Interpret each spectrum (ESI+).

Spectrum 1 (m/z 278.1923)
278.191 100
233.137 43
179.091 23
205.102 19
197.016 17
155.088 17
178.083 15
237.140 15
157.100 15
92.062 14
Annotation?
Ion formula C20H24N+; adduct and structure open. RT 3.8 min.

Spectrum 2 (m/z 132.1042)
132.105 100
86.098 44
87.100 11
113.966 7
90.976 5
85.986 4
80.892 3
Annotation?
Tentatively Leucine, CC(C)CC(N)C(=O)O or a related isomer (C6H13NO2, [M+H]+). A better scan would help confirm this. RT 4.9 min.
Peaks:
- m/z 86.098 C5H12N+
- m/z 132.105 C6H14NO2+ precursor
Possible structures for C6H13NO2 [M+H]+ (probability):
- Leucine, CC(C)CC(N)C(=O)O: 54%
- Isoleucine, CCC(C)C(N)C(=O)O: 6%
- not listed: 40%

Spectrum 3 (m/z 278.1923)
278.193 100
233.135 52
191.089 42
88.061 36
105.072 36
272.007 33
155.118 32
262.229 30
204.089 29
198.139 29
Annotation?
Ion formula probably C20H24N+. Much of the strong signal is not assigned to this ion. RT 4.4 min.

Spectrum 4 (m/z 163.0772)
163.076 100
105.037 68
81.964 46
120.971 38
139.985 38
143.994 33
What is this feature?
Ion formula probably C10H11O2+. A better scan would help confirm this. Much of the strong signal is not assigned to this ion. RT 5.5 min.

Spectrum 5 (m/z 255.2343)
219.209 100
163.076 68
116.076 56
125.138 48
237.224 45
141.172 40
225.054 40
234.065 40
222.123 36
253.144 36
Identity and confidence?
Ion formula probably C16H31O2+. Much of the strong signal is not assigned to this ion. RT 5.3 min.

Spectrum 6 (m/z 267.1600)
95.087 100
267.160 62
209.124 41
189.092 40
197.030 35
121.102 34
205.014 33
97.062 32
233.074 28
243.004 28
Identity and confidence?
Ion formula C15H23O4+; adduct and structure open. A better scan would help confirm this. RT 4.1 min.

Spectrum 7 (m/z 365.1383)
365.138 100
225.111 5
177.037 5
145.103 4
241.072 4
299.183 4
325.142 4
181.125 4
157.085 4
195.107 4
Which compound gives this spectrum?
Ion formula C20H22NaO5+; adduct and structure open. This ion alone may not settle the call. RT 6.0 min.

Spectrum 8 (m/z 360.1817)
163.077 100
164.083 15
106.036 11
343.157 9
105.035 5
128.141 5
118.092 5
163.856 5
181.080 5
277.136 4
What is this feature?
[M+NH4]+ of C20H22O5; probably Di(propylene glycol) dibenzoate, CC(COCC(C)OC(=O)c1ccccc1)OC(=O)c1ccccc1 or a near isomer. RT 4.3 min.
Peaks:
- m/z 105.035 C7H5O+
- m/z 163.077 C10H11O2+
- m/z 343.157 C20H23O5+
Possible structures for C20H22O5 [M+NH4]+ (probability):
- Di(propylene glycol) dibenzoate, CC(COCC(C)OC(=O)c1ccccc1)OC(=O)c1ccccc1: 24%
- 2-(2-benzoyloxypropoxy)propyl benzoate, CC(COC(=O)c1ccccc1)OCC(C)OC(=O)c1ccccc1: 19%
- 2-(1-benzoyloxypropan-2-yloxy)propyl benzoate, CC(COC(=O)c1ccccc1)OC(C)COC(=O)c1ccccc1: 9%
- 3-(3-benzoyloxypropoxy)propyl benzoate, O=C(OCCCOCCCOC(=O)c1ccccc1)c1ccccc1: 6%
- not listed: 42%

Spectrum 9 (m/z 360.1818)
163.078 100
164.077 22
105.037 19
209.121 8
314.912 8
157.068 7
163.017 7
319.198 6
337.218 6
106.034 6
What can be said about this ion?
Ion formula C20H26NO5+; adduct and structure open. A better scan would help confirm this. RT 4.9 min.
Peaks:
- m/z 163.078 C10H11O2+

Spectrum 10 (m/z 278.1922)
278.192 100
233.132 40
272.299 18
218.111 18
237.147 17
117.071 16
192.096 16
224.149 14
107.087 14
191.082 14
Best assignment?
Ion formula probably C20H24N+. RT 4.9 min.

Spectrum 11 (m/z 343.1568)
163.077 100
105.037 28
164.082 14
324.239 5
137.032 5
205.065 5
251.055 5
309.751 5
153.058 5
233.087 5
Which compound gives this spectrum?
Tentatively Di(propylene glycol) dibenzoate, CC(COCC(C)OC(=O)c1ccccc1)OC(=O)c1ccccc1 or a related isomer (C20H22O5, [M+H]+). A better scan would help confirm this. RT 4.3 min.
Peaks:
- m/z 163.077 C10H11O2+
Possible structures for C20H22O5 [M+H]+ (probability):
- Di(propylene glycol) dibenzoate, CC(COCC(C)OC(=O)c1ccccc1)OC(=O)c1ccccc1: 39%
- 2-(2-benzoyloxypropoxy)propyl benzoate, CC(COC(=O)c1ccccc1)OCC(C)OC(=O)c1ccccc1: 17%
- 3-(3-benzoyloxypropoxy)propyl benzoate, O=C(OCCCOCCCOC(=O)c1ccccc1)c1ccccc1: 8%
- not listed: 36%

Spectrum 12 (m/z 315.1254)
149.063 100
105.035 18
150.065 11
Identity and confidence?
[M+H]+ of C18H18O5; probably Diethylene glycol dibenzoate, O=C(OCCOCCOC(=O)c1ccccc1)c1ccccc1 or a near isomer. RT 4.2 min.
Peaks:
- m/z 105.035 C7H5O+
- m/z 149.063 C9H9O2+
Possible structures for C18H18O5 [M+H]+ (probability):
- Diethylene glycol dibenzoate, O=C(OCCOCCOC(=O)c1ccccc1)c1ccccc1: 42%
- not listed: 58%

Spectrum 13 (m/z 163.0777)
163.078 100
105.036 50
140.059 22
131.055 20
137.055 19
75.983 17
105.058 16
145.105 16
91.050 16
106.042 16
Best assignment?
Ion formula probably C10H11O2+. A better scan would help confirm this. RT 3.7 min.

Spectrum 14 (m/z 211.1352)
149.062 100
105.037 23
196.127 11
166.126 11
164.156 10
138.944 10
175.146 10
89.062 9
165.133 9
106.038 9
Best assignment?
Low-mass fragments fit 166.126 C10H16NO+, 89.062 C4H9O2+. Ranked ion formulas (unconfirmed): C12H19O3+ 0.09. RT 4.2 min.

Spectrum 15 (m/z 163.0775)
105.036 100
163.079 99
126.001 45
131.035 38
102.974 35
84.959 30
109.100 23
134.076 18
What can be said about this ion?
Ion formula probably C10H11O2+. A better scan would help confirm this. RT 4.9 min.

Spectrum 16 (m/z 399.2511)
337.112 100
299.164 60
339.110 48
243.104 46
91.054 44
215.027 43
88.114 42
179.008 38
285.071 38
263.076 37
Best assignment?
Ion formula probably C18H40O7P+. A better scan would help confirm this. RT 6.2 min.

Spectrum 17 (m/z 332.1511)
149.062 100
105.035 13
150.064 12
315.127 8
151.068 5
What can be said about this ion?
[M+NH4]+ of C18H18O5; probably Diethylene glycol dibenzoate, O=C(OCCOCCOC(=O)c1ccccc1)c1ccccc1 or a near isomer. Class: Benzene and substituted derivatives. RT 6.0 min.
Peaks:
- m/z 105.035 C7H5O+
- m/z 149.062 C9H9O2+
- m/z 315.127 C18H19O5+
Possible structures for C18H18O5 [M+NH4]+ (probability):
- Diethylene glycol dibenzoate, O=C(OCCOCCOC(=O)c1ccccc1)c1ccccc1: 48%
- not listed: 52%

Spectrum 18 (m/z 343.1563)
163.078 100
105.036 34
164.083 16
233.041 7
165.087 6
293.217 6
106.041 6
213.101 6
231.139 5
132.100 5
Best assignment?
[M+H]+ of C20H22O5; best candidate, uncertain: Di(propylene glycol) dibenzoate, CC(COCC(C)OC(=O)c1ccccc1)OC(=O)c1ccccc1. A better scan would help confirm this. RT 3.7 min.
Peaks:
- m/z 105.036 C7H5O+
- m/z 163.078 C10H11O2+
- m/z 231.139 C15H19O2+
Possible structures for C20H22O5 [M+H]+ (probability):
- Di(propylene glycol) dibenzoate, CC(COCC(C)OC(=O)c1ccccc1)OC(=O)c1ccccc1: 50%
- 3-(3-benzoyloxypropoxy)propyl benzoate, O=C(OCCCOCCCOC(=O)c1ccccc1)c1ccccc1: 8%
- 2-(2-benzoyloxypropoxy)propyl benzoate, CC(COC(=O)c1ccccc1)OCC(C)OC(=O)c1ccccc1: 7%
- not listed: 35%

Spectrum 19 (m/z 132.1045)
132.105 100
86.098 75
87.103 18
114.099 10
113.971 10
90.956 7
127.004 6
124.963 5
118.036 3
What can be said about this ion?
Losses from the precursor: CH2O2 to 86.098. Low-mass fragments fit 86.098 C5H12N+. RT 4.3 min.

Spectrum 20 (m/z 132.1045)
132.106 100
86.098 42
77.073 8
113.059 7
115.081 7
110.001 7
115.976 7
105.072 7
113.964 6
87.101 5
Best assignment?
Losses from the precursor: CH2O2 to 86.098. Low-mass fragments fit 86.098 C5H12N+. RT 6.0 min.

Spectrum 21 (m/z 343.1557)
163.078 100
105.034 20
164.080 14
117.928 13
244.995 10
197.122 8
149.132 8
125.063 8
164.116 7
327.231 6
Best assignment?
[M+H]+ of C20H22O5; best candidate, uncertain: Di(propylene glycol) dibenzoate, CC(COCC(C)OC(=O)c1ccccc1)OC(=O)c1ccccc1. A better scan would help confirm this. RT 6.5 min.
Peaks:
- m/z 105.034 C7H5O+
- m/z 163.078 C10H11O2+
Possible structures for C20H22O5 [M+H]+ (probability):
- Di(propylene glycol) dibenzoate, CC(COCC(C)OC(=O)c1ccccc1)OC(=O)c1ccccc1: 65%
- 3-(3-benzoyloxypropoxy)propyl benzoate, O=C(OCCCOCCCOC(=O)c1ccccc1)c1ccccc1: 9%
- 2-(2-benzoyloxypropoxy)propyl benzoate, CC(COC(=O)c1ccccc1)OCC(C)OC(=O)c1ccccc1: 8%
- not listed: 18%

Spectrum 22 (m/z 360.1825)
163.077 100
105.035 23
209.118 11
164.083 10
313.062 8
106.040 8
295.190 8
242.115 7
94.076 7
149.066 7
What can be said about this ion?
Ion formula probably C20H26NO5+. This ion alone may not settle the call. RT 5.5 min.
Peaks:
- m/z 105.035 C7H5O+
- m/z 163.077 C10H11O2+
- m/z 209.118 C12H17O3+

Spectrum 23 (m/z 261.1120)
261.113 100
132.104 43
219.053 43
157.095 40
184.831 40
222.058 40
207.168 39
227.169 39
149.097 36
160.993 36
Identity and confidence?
Ion formula probably C13H18NaO4+. This ion alone may not settle the call. RT 4.0 min.

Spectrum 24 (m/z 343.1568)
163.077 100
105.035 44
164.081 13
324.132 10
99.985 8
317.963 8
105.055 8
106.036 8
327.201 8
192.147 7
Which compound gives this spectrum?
Tentatively Di(propylene glycol) dibenzoate, CC(COCC(C)OC(=O)c1ccccc1)OC(=O)c1ccccc1 or a related isomer (C20H22O5, [M+H]+). A better scan would help confirm this. RT 5.4 min.
Peaks:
- m/z 105.035 C7H5O+
- m/z 105.055 C4H9O3+
- m/z 163.077 C10H11O2+
Possible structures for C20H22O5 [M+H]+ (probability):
- Di(propylene glycol) dibenzoate, CC(COCC(C)OC(=O)c1ccccc1)OC(=O)c1ccccc1: 35%
- 3-(3-benzoyloxypropoxy)propyl benzoate, O=C(OCCCOCCCOC(=O)c1ccccc1)c1ccccc1: 7%
- 2-(2-benzoyloxypropoxy)propyl benzoate, CC(COC(=O)c1ccccc1)OCC(C)OC(=O)c1ccccc1: 5%
- not listed: 53%

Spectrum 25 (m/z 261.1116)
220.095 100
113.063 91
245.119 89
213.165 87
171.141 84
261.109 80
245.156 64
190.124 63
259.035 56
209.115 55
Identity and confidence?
Ion formula probably C13H18NaO4+. This ion alone may not settle the call. Much of the strong signal is not assigned to this ion. RT 4.4 min.

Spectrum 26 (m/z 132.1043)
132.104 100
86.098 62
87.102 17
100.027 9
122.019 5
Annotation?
C6H14NO2+; most likely C6H13NO2 as [M+H]+. No structure assigned. A better scan would help confirm this. RT 3.8 min.
Peaks:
- m/z 86.098 C5H12N+
- m/z 132.104 C6H14NO2+ precursor
Possible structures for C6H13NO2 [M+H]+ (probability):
- Leucine, CC(C)CC(N)C(=O)O: 44%
- Isoleucine, CCC(C)C(N)C(=O)O: 5%
- not listed: 51%

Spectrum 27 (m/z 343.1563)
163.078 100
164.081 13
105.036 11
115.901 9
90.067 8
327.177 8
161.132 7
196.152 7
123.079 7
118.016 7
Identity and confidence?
Likely Di(propylene glycol) dibenzoate, CC(COCC(C)OC(=O)c1ccccc1)OC(=O)c1ccccc1 (C20H22O5, [M+H]+). RT 6.0 min.
Peaks:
- m/z 105.036 C7H5O+ benzoyl
- m/z 161.132 C12H17+
- m/z 163.078 C10H11O2+ from *CC(C)OC(=O)c1ccccc1
Possible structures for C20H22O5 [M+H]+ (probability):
- Di(propylene glycol) dibenzoate, CC(COCC(C)OC(=O)c1ccccc1)OC(=O)c1ccccc1: 78%
- 2-(2-benzoyloxypropoxy)propyl benzoate, CC(COC(=O)c1ccccc1)OCC(C)OC(=O)c1ccccc1: 5%
- 3-(2-benzoyloxypropoxy)propyl benzoate, CC(COCCCOC(=O)c1ccccc1)OC(=O)c1ccccc1: 5%
- not listed: 12%

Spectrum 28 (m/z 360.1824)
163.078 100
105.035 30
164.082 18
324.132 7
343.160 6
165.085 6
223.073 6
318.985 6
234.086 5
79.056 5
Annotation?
Ion formula probably C20H26NO5+. This ion alone may not settle the call. RT 6.1 min.
Peaks:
- m/z 79.056 C6H7+
- m/z 105.035 C7H5O+
- m/z 163.078 C10H11O2+
- m/z 343.160 C20H23O5+

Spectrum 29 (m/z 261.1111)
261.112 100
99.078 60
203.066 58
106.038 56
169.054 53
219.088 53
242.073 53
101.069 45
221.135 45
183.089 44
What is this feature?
Ion formula probably C13H18NaO4+. This ion alone may not settle the call. Much of the strong signal is not assigned to this ion. RT 6.3 min.

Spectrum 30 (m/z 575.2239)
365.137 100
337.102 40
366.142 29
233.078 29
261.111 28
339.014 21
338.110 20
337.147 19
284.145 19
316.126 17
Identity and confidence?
Ion formula probably C31H36NaO9+. A better scan would help confirm this. RT 4.4 min.

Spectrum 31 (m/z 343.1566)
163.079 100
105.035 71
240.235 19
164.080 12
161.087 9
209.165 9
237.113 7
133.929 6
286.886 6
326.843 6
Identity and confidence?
Ion formula C20H23O5+; adduct and structure open. A better scan would help confirm this. Much of the strong signal is not assigned to this ion. RT 4.9 min.

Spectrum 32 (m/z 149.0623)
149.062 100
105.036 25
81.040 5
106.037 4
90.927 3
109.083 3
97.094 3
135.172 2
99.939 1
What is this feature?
Ion formula probably C9H9O2+. May be an in-source fragment. RT 5.4 min.

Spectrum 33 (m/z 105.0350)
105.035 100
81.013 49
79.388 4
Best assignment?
Ion formula probably C7H5O+. May be an in-source fragment. RT 5.0 min.

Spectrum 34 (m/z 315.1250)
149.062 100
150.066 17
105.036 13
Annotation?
Ion formula probably C18H19O5+. This ion alone may not settle the call. RT 6.0 min.
Peaks:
- m/z 105.036 C7H5O+
- m/z 149.062 C9H9O2+

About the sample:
Organism or sample type: Homo sapiens
Mass spectrometer: maXis
Preparation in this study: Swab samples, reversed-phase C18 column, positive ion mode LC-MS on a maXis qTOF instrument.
Method: C18 column, positive mode, maXis
Material: swab, eye
Title: Surferbiome Morocco
